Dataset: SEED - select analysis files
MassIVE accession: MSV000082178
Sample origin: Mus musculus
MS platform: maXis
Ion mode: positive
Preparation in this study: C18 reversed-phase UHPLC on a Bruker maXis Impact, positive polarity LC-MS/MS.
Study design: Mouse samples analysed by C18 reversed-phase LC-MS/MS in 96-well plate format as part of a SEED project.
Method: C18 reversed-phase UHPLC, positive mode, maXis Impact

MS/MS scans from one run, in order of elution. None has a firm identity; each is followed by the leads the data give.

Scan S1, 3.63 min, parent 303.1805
{115.076  201 C6H11O2+, 119.086  384 C9H11+, 121.101  145 C9H13+, 159.118  999 C12H15+, 160.122  98, 161.134  251 C12H17+, 163.112  98 C11H15O+, 175.149  81 C13H19+, 203.144  371 C14H19O+, 221.153  117}
Interpretation: Likely formula C15H26O6 ([M+H]+, ion C15H27O6+). Estimated probability 0.70.

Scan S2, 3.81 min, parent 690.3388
{116.072  76 C5H10NO2+, 120.082  101 C8H10N+, 213.124  999 C10H17N2O3+, 214.127  100, 248.093  54, 311.102  65, 329.115  132, 347.131  61, 394.182  54, 442.197  73}
Interpretation: Tentative composition C30H52N5O11S+. This spectrum alone may not be enough to confirm it. Estimated probability 0.53.

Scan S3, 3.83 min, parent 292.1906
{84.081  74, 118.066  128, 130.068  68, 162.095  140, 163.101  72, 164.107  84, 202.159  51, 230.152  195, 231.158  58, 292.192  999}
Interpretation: Likely formula C17H25NO3 ([M+H]+, ion C17H26NO3+).

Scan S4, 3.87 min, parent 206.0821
{84.961  67, 107.048  57, 128.049  271 C9H6N+ (loss of C2H6O3), 129.052  37, 132.046  117 C8H6NO+ (loss of C3H6O2), 146.061  999 C9H8NO+ (loss of C2H4O2), 147.065  57, 156.974  49, 174.985  127, 184.969  34}
Interpretation: [M+H]+ of C11H11NO3; best candidate, uncertain: Methyl oxindole-3-acetate, COC(=O)CC1C(=O)Nc2ccccc21. Class: Indoles and derivatives. Estimated probability 0.69.
Ranked candidates for C11H11NO3 [M+H]+: 0.69 Methyl oxindole-3-acetate, COC(=O)CC1C(=O)Nc2ccccc21 | 0.04 2-(4-oxo-2,3-dihydro-1H-quinolin-2-yl)acetic acid, O=C(O)CC1CC(=O)c2ccccc2N1 | 0.27 not listed

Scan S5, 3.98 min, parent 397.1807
{148.076  55 C9H10NO+, 176.108  143 C11H14NO+, 192.107  32, 192.141  108 C12H18NO+, 216.141  143 C11H22NOS+, 234.150  999 C14H20NO2+, 235.154  169, 355.077  54, 373.083  33, 377.281  46}
Interpretation: Tentative composition C19H29N2O5S+. Estimated probability 0.56.

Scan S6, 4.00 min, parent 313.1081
{107.050  536 C7H7O+, 173.060  164 C11H9O2+, 207.081  156 C15H11O+, 221.096  321 C16H13O+ (loss of C2H4O4), 225.092  545 C15H13O2+ (loss of C3H4O3), 231.082  219 C17H11O+ (loss of CH6O4), 249.091  617 C17H13O2+ (loss of CH2O2 + H2O), 267.103  999 C17H15O3+ (loss of CH2O2), 277.085  289, 295.098  411 C18H15O4+ (loss of H2O)}
Interpretation: Likely formula C18H16O5 ([M+H]+, ion C18H17O5+). Estimated probability 0.87.

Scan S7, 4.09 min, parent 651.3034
{166.089  220, 313.121  195 C17H17N2O4+, 337.119  631 C19H17N2O4+, 338.125  434 C16H20NO7+, 339.137  465 C19H19N2O4+, 478.198  999 C26H28N3O6+, 479.204  296, 510.223  312 C27H32N3O7+, 619.276  533 C33H39N4O8+ (loss of CH4O), 620.276  257}
Interpretation: Likely formula C34H42N4O9 ([M+H]+, ion C34H43N4O9+). Class: Tetrapyrroles and derivatives. Estimated probability 0.87.
Ranked candidates for C34H42N4O9 [M+H]+: 0.17 COC(=O)C1C(=O)c2c([nH]c(CC3NC(=O)C(C)=C3CCO)c2C)C1c1[nH]c(CC2NC(=O)C(CCO)=C2C)c(C)c1CCC(=O)O (in silico) | 0.83 not listed

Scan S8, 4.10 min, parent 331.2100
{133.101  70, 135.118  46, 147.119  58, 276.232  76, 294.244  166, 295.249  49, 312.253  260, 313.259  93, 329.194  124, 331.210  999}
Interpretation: Fragments with one fitting formula: 135.118 C10H15+.

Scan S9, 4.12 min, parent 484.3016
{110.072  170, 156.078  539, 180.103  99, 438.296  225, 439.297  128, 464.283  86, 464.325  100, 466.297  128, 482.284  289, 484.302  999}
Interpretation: Mass differences fit CH2O2 to 438.296. Candidate ion formulas, none certain: C28H42N3O2S+ 0.15.

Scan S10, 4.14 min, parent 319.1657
{106.066  113 C7H8N+, 107.050  107 C7H7O+, 134.059  159, 135.067  139, 136.075  76, 148.077  999 C9H10NO+, 149.081  189, 166.087  430 C9H12NO2+, 176.069  129, 194.082  562 C10H12NO3+}
Interpretation: Likely formula C17H22N2O4 ([M+H]+, ion C17H23N2O4+). Estimated probability 0.85.

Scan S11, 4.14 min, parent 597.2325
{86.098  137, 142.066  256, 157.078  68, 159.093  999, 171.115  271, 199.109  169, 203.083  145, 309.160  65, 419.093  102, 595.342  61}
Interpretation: Fragments with one fitting formula: 159.093 C10H11N2+, 142.066 C10H8N+. Commonly read as 159.093 (tryptophan immonium), though other structures fit.

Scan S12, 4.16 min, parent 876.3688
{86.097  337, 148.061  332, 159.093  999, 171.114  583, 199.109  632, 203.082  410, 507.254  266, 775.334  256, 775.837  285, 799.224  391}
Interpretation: Fragments with one fitting formula: 159.093 C10H11N2+, 86.097 C5H12N+. Commonly read as 159.093 (tryptophan immonium), 86.097 (leucine or isoleucine immonium), though other structures fit.

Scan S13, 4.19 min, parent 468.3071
{110.072  561 C5H8N3+, 156.078  999 C6H10N3O2+, 343.169  89, 344.175  310, 345.181  207, 420.288  88 C23H38N3O4+ (loss of CH4O2), 422.303  87 C23H40N3O4+ (loss of CH2O2), 465.203  99, 466.294  297, 468.308  538 C24H42N3O6+ precursor}
Interpretation: Tentative composition C24H42N3O6+. This scan alone may not settle the call. Estimated probability 0.55.

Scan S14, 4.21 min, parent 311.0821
{92.050  193 C6H6N+ (*c1ccc(N)cc1), 108.044  319 C6H6NO+, 154.061  91 C6H8N3O2+ (*Nc1cc(OC)nc(OC)n1), 156.012  361 C6H6NO2S+ (*S(=O)(=O)c1ccc(N)cc1), 156.078  999 C6H10N3O2+ (*Nc1cc(OC)nc(OC)n1), 157.081  66, 173.060  64, 218.025  99 C6H8N3O4S+ (*S(=O)(=O)Nc1cc(OC)nc(OC)n1), 245.104  106 C12H13N4O2+ (loss of H2O2S), 311.082  185 C12H15N4O4S+ precursor}
Interpretation: [M+H]+ of C12H14N4O4S, probably Sulfadimethoxine, COc1cc(NS(=O)(=O)c2ccc(N)cc2)nc(OC)n1. Class: Benzene and substituted derivatives. Estimated probability 0.79.
Ranked candidates for C12H14N4O4S [M+H]+: 0.79 Sulfadimethoxine, COc1cc(NS(=O)(=O)c2ccc(N)cc2)nc(OC)n1 | 0.09 sulphamoprine, COc1cc(OC)nc(NS(=O)(=O)c2ccc(N)cc2)n1 | 0.05 Sulfadoxine, COc1ncnc(NS(=O)(=O)c2ccc(N)cc2)c1OC | 0.07 not listed

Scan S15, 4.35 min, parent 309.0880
{205.077  52 C14H9N2+, 206.084  200 C14H10N2+•, 207.092  104 C14H11N2+, 217.079  30, 234.078  41, 235.087  74 C15H11N2O+ (loss of C2H2O3), 263.083  999 C16H11N2O2+ (loss of CH2O2), 264.084  137, 281.093  123 C16H13N2O3+ (loss of CO), 309.090  61 C17H13N2O4+ precursor}
Interpretation: [M+H]+ of C17H12N2O4, probably Flazin, O=C(O)c1cc2c([nH]c3ccccc32)c(-c2ccc(CO)o2)n1. Class: Harmala alkaloids. Estimated probability 0.81.
Ranked candidates for C17H12N2O4 [M+H]+: 0.81 Flazin, O=C(O)c1cc2c([nH]c3ccccc32)c(-c2ccc(CO)o2)n1 | 0.19 not listed

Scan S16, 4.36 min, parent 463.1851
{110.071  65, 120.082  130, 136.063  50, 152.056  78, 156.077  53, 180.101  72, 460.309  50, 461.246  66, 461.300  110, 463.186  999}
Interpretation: Tentative composition C24H28N2NaO6+. Another ion of the same compound would help confirm this.

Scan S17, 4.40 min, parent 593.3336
{343.167  999 C19H23N2O4+, 344.173  591, 345.177  121, 466.235  55 C26H32N3O5+, 467.241  58, 468.250  121 C26H34N3O5+, 469.256  87, 470.262  27, 591.318  168, 593.334  183 C33H45N4O6+ precursor}
Interpretation: Likely formula C33H44N4O6 ([M+H]+, ion C33H45N4O6+). Class: Tetrapyrroles and derivatives. Estimated probability 0.88.
Ranked candidates for C33H44N4O6 [M+H]+: 0.12 CCC1=C(C)C(=O)NC1CC1=NC(=Cc2[nH]c(CC3NC(=O)C(CC)C3C)c(C)c2CCC(=O)O)C(CCC(=O)O)=C1C (in silico) | 0.04 CCC=C(C)C(Cc1[nH]c(C=C2N=C(CC3NC(=O)C(C)=C3CC)C(C)=C2CCC(=O)O)c(CCC(=O)O)c1C)NC=O | 0.84 not listed

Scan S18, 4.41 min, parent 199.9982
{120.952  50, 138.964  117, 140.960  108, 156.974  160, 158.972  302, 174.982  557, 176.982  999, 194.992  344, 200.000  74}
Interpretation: Reads as inorganic or metal-containing ion. Estimated probability 0.80.

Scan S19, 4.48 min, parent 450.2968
{110.072  394 C5H8N3+, 112.088  67 C5H10N3+, 136.061  72 C4H10NO4+, 156.077  311 C6H10N3O2+, 404.292  366 C23H38N3O3+ (loss of CH2O2), 405.291  139, 406.304  55, 447.276  68, 448.276  68, 450.297  999 C24H40N3O5+ precursor}
Interpretation: Likely formula C24H39N3O5 ([M+H]+, ion C24H40N3O5+). Class: Carboxylic acids and derivatives. Estimated probability 0.77.

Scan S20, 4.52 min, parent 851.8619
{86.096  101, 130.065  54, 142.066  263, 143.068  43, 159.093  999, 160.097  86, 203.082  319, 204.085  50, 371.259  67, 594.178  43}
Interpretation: Fragments with one fitting formula: 142.066 C10H8N+, 86.096 C5H12N+.

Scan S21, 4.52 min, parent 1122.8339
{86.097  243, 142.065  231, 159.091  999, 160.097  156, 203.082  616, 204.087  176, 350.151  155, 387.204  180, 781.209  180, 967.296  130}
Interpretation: Fragments with one fitting formula: 86.097 C5H12N+. Commonly read as 86.097 (leucine or isoleucine immonium), though other structures fit.

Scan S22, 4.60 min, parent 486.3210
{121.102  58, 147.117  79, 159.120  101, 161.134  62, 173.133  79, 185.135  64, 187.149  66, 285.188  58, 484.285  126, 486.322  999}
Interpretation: Tentative composition C29H44NO5+. This scan alone may not settle the call.

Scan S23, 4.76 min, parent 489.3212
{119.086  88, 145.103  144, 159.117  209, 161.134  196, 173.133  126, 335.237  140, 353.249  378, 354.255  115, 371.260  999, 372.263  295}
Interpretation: Fragments with one fitting formula: 173.133 C13H17+, 161.134 C12H17+, 159.117 C12H15+, 145.103 C11H13+, 119.086 C9H11+. Candidate ion formulas, none certain: C27H46NaO6+ 0.17. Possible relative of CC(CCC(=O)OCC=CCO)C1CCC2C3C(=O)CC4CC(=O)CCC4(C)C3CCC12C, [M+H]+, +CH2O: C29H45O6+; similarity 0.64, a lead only.

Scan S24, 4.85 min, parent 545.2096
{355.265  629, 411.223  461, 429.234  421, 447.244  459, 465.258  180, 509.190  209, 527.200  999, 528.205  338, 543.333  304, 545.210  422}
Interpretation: Mass differences fit H2O to 527.200, 2 H2O to 509.190. Candidate ion formulas, none certain: C26H33N4O7S+ 0.14.

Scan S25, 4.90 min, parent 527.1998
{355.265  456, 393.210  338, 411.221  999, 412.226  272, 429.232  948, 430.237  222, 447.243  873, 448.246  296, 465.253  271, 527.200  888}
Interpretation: Candidate ion formulas, none certain: C25H37O8P2+ 0.77. Top candidate: [M+H]+ of C25H36O8P2.

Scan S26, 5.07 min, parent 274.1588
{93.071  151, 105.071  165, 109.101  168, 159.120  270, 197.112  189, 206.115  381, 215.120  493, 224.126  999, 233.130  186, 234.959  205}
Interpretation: Fragments with one fitting formula: 105.071 C8H9+, 93.071 C7H9+.

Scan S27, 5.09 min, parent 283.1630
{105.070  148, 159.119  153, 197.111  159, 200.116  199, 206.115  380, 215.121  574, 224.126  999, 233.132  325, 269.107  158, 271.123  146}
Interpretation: No confident match or formula.

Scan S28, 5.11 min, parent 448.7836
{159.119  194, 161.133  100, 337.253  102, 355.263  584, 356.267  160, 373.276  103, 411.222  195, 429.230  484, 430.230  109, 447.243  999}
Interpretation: Fragments with one fitting formula: 161.133 C12H17+.

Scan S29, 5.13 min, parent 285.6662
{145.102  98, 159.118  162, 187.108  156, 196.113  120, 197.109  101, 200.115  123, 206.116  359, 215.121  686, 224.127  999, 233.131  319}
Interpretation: No confident match or formula.

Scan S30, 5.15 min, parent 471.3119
{159.119  206 C12H15+, 161.133  168 C12H17+, 187.150  195 C14H19+, 355.265  339 C24H35O2+, 429.263  999 C26H37O5+ (loss of C3H6), 430.266  231, 445.228  201, 447.245  416, 463.238  168, 465.253  382}
Interpretation: Tentative composition C29H43O5+. Estimated probability 0.69.
